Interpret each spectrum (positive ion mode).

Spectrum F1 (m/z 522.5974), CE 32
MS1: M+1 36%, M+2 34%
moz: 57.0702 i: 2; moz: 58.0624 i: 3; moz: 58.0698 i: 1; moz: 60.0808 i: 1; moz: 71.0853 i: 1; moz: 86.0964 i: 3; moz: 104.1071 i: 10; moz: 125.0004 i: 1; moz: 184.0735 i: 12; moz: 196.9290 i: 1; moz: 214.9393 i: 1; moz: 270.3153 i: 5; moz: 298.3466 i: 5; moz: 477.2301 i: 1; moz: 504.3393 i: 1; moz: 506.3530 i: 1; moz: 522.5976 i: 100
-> Small ions: 104.1071 C5H14NO+, 86.0964 C5H12N+, 71.0853 C5H11+, 60.0808 C3H10N+, 57.0702 C4H9+. Possible markers: 104.1071 (choline). Formula: undetermined. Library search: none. RT 16.3 min.

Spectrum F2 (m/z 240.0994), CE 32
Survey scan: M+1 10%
moz: 60.0210 i: 1; moz: 60.0278 i: 1; moz: 71.0728 i: 1; moz: 86.0964 i: 28 label: C5H12N+; moz: 98.9843 i: 1; moz: 104.1065 i: 1; moz: 124.9999 i: 39 label: C2H6O4P+; moz: 181.0260 i: 27 label: C5H10O5P+ loss of C3H9N; moz: 184.0727 i: 1; moz: 240.0995 i: 100 label: C8H19NO5P+ precursor
-> [M]+ of C8H19NO5P; a weak lead is C[N+](C)(C)CCOP(=O)(O)OCCC=O or something close to it. Likely class: Organic phosphoric acids and derivatives. Confidence 0.50. RT 16.3 min.
Candidates, with the chance of each: Glycero-3-phosphocholine, C[N+](C)(C)CCOP(=O)([O-])OCC(O)CO as [M+H-H2O]+, p=30% | C[N+](C)(C)CCOP(=O)(O)OCCC=O as [M]+, p=21% | C[N+](C)(C)CCOP(=O)([O-])OCC1CO1 as [M+H]+, p=6% | 2-oxopropyl 2-(trimethylazaniumyl)ethyl phosphate, CC(=O)COP(=O)([O-])OCC[N+](C)(C)C as [M]+, p=6% | something else, p=37%

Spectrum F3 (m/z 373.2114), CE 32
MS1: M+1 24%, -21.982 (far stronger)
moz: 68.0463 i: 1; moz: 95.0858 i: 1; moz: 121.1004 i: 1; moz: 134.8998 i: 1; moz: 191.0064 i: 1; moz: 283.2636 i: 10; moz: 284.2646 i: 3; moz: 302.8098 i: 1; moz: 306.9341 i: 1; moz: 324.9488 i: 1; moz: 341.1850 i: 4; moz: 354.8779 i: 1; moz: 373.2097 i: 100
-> Neutral losses: CH4O to 341.1850. Small ions: 95.0858 C7H11+. Formula: undetermined. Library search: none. RT 16.3 min.

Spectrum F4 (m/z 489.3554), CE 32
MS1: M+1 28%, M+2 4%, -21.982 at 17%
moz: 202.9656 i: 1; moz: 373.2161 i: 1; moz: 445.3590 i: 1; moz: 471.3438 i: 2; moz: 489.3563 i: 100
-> Best ion formula, uncertain: C28H50NaO5+. A better scan would help confirm this. RT 16.3 min.

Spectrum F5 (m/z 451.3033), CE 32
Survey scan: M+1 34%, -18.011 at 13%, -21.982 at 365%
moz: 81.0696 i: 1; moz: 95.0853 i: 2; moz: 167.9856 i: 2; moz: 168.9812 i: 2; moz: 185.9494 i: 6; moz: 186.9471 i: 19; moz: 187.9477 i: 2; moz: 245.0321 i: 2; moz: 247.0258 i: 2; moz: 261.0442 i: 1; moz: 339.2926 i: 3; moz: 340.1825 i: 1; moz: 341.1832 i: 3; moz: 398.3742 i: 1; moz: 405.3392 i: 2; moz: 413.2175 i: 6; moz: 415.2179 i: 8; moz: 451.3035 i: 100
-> Ion formula C24H44NaO6+; adduct and structure open. Another ion of the same compound would help confirm this. RT 16.3 min.

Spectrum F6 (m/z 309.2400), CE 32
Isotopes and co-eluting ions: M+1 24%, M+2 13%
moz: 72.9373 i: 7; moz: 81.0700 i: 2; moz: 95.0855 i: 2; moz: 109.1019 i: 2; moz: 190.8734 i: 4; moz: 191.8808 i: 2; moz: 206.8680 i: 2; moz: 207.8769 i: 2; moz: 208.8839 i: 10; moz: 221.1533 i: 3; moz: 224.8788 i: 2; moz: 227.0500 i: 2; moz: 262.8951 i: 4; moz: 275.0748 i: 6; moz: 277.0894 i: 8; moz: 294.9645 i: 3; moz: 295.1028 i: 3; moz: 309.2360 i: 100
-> Small ions: 95.0855 C7H11+, 81.0700 C6H9+. Formula: undetermined. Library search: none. RT 16.3 min.

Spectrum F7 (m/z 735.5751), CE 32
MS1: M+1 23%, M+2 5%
moz: 379.2818 i: 100 label: C21H40NaO4+
-> Likely the lipid MG 18:1 (C21H40O4, [2M+Na]+). Another ion of the same compound would help confirm this. Confidence 0.89. RT 16.3 min.

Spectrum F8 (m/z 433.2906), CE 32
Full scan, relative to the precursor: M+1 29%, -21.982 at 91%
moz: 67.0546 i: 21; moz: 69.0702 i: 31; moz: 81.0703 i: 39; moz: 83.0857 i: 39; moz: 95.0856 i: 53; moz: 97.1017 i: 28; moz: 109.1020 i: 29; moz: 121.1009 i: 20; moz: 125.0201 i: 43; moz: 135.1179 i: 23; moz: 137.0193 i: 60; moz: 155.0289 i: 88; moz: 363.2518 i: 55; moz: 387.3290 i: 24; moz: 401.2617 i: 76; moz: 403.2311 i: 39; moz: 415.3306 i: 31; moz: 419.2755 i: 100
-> Small ions: 121.1009 C9H13+, 97.1017 C7H13+, 95.0856 C7H11+, 83.0857 C6H11+, 81.0703 C6H9+, 69.0702 C5H9+, 67.0546 C5H7+. Formula: undetermined. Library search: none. RT 16.3 min.

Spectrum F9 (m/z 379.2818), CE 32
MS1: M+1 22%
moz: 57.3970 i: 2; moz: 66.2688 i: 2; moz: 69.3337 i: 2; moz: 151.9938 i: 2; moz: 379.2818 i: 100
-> Ion formula C21H40NaO4+; adduct and structure open. Another ion of the same compound would help confirm this. RT 16.3 min.

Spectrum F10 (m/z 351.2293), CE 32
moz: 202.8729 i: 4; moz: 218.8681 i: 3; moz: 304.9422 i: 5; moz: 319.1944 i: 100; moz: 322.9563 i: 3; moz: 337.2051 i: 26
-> Ion formula C22H32NaO2+; adduct and structure open. Another ion of the same compound would help confirm this. Much of the strong signal is not assigned to this ion. The spectrum may be mixed. RT 16.4 min.

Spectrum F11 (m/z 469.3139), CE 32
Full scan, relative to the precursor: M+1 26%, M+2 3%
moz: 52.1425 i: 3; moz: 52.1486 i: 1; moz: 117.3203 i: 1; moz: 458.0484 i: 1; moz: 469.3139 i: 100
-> Ion formula C24H46NaO7+; adduct and structure open. Another ion of the same compound would help confirm this. RT 16.4 min.

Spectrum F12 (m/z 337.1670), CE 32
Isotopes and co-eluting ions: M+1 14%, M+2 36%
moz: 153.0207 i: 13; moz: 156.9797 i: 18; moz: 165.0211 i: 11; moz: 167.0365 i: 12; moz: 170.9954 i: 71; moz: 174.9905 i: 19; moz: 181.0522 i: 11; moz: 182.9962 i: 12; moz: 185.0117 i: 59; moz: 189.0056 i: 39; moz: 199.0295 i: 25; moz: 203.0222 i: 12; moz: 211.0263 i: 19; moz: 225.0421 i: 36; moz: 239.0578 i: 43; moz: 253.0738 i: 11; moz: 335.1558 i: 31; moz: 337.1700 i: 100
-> Likely metal adduct ion. A better scan would help confirm this. Confidence 0.86. RT 16.4 min.

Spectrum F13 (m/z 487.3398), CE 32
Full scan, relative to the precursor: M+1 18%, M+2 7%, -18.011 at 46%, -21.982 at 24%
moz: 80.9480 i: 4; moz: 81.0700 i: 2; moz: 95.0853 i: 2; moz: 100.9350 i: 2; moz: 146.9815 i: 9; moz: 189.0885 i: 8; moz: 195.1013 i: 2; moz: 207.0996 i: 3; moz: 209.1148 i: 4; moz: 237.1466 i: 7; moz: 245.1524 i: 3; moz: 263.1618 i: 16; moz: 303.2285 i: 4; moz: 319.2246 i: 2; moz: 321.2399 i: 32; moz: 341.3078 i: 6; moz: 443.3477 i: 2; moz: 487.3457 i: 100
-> Small ions: 95.0853 C7H11+, 81.0700 C6H9+. Candidate ion formulas, none certain: C28H48NaO5+ 0.09. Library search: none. RT 16.4 min.

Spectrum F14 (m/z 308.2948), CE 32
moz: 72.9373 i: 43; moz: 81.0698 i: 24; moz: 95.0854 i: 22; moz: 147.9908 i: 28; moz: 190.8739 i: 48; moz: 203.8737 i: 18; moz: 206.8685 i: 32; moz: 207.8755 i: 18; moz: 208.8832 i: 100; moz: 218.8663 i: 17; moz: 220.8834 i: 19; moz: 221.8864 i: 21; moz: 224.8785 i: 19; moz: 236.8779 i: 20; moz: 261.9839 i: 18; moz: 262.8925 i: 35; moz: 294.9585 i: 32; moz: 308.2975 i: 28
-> Ion formula C20H38NO+; adduct and structure open. Another ion of the same compound would help confirm this. Much of the strong signal is not assigned to this ion. RT 16.4 min.

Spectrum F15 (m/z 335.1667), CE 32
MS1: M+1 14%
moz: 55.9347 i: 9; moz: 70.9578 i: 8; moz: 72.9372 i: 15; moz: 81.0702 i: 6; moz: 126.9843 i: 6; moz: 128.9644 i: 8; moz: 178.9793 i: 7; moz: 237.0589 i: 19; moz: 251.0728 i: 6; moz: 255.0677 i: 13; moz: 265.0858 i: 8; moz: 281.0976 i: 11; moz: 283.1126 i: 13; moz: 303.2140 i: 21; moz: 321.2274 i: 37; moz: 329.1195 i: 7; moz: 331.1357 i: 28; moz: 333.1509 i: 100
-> Small ions: 81.0702 C6H9+. Formula: undetermined. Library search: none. RT 16.4 min.

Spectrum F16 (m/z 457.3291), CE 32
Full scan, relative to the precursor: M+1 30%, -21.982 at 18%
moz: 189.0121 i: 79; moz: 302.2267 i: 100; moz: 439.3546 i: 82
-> Ion formula C27H46NaO4+; adduct and structure open. Another ion of the same compound would help confirm this. RT 16.4 min.

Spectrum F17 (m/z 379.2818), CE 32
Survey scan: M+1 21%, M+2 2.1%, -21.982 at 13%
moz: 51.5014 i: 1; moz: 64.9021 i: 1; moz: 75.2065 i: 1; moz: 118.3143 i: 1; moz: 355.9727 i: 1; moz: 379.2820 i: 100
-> Ion formula C21H40NaO4+; adduct and structure open. Another ion of the same compound would help confirm this. RT 16.4 min.

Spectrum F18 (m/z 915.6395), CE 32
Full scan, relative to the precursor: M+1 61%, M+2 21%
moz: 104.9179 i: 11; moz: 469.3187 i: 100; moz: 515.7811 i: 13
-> Ion formula C48H92NaO14+; adduct and structure open. Another ion of the same compound would help confirm this. RT 16.4 min.

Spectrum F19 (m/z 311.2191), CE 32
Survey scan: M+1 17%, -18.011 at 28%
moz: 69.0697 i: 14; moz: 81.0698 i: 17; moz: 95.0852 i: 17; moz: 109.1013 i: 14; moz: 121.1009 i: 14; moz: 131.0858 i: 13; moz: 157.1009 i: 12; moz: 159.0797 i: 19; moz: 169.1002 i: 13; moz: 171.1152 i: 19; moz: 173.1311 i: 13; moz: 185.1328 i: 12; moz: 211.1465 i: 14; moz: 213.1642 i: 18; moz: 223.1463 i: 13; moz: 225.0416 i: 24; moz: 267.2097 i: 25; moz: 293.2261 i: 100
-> Likely siloxane background ion. A better scan would help confirm this. Confidence 0.93. RT 16.4 min.

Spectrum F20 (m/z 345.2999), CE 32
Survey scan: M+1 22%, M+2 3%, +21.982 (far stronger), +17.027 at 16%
moz: 57.0702 i: 61 label: C4H9+; moz: 67.0546 i: 14 label: C5H7+; moz: 69.0699 i: 11 label: C5H9+; moz: 71.0857 i: 61 label: C5H11+; moz: 81.0700 i: 30 label: C6H9+; moz: 83.0856 i: 26 label: C6H11+; moz: 85.1012 i: 40 label: C6H13+; moz: 95.0856 i: 55 label: C7H11+; moz: 97.1012 i: 27 label: C7H13+; moz: 109.1014 i: 35 label: C8H13+; moz: 123.1172 i: 19 label: C9H15+; moz: 202.8742 i: 18; moz: 220.8845 i: 11; moz: 253.2536 i: 30 label: C17H33O+ loss of C3H8O3; moz: 278.9428 i: 23; moz: 296.9532 i: 45; moz: 314.9628 i: 23; moz: 327.2894 i: 100 label: C20H39O3+ loss of H2O
-> Likely the lipid MG 17:0 (C20H40O4, [M+H]+). Confidence 0.75. RT 16.5 min.

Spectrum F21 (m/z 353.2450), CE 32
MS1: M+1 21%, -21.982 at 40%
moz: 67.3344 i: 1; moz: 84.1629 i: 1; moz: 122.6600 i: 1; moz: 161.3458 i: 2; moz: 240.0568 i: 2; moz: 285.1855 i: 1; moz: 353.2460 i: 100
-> Ion formula C22H34NaO2+; adduct and structure open. Another ion of the same compound would help confirm this. RT 16.5 min.

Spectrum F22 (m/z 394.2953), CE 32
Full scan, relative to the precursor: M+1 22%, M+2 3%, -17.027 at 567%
moz: 67.0547 i: 78 label: C5H7+; moz: 81.0695 i: 98 label: C6H9+; moz: 93.0698 i: 98 label: C7H9+; moz: 95.0851 i: 96 label: C7H11+; moz: 105.0699 i: 91 label: C8H9+; moz: 107.0860 i: 74 label: C8H11+; moz: 109.1019 i: 57 label: C8H13+; moz: 119.0862 i: 95 label: C9H11+; moz: 121.1007 i: 97 label: C9H13+; moz: 131.0862 i: 82 label: C10H11+; moz: 133.1021 i: 87 label: C10H13+; moz: 135.1171 i: 61 label: C10H15+; moz: 171.1185 i: 62; moz: 175.1498 i: 63; moz: 185.1341 i: 57; moz: 203.1809 i: 71; moz: 269.2265 i: 100 label: C20H29+; moz: 287.2377 i: 80 label: C20H31O+
-> Tentatively the lipid FA 20:4 ester of lactic acid (C23H36O4, [M+NH4]+). Confidence 0.84. RT 16.5 min.

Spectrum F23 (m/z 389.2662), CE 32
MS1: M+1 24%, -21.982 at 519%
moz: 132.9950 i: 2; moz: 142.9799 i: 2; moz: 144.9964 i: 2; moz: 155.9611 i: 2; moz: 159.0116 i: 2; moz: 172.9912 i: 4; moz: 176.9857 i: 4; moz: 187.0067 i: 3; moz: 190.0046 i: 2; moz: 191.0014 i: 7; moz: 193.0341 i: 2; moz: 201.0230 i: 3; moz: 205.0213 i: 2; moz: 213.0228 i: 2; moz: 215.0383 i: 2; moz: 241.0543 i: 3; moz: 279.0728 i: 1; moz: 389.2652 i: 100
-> Ion formula C22H38NaO4+; adduct and structure open. Another ion of the same compound would help confirm this. RT 16.5 min.

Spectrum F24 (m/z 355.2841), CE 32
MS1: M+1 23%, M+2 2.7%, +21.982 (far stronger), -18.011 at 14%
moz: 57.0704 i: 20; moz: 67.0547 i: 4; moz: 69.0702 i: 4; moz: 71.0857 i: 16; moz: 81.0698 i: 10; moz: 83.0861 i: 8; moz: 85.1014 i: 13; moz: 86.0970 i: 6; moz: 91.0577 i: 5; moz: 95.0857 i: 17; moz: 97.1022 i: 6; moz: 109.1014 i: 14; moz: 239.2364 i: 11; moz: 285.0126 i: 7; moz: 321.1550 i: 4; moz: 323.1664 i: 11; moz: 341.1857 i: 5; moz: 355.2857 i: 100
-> Small ions: 109.1014 C8H13+, 95.0857 C7H11+, 86.0970 C5H12N+, 85.1014 C6H13+, 83.0861 C6H11+, 81.0698 C6H9+, 71.0857 C5H11+, 69.0702 C5H9+, 67.0547 C5H7+, 57.0704 C4H9+. Possible markers: 86.0970 (leucine or isoleucine immonium). Formula: undetermined. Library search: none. RT 16.5 min.

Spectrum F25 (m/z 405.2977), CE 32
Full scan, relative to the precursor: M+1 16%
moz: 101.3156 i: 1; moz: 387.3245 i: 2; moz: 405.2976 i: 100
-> Ion formula C23H42NaO4+; adduct and structure open. Another ion of the same compound would help confirm this. RT 16.5 min.

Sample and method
Sample origin: Homo sapiens
MS platform: Thermo Q Exactive HF-X Orbitrap
Material: NIST SRM 1950 blood plasma
Run type: standard
This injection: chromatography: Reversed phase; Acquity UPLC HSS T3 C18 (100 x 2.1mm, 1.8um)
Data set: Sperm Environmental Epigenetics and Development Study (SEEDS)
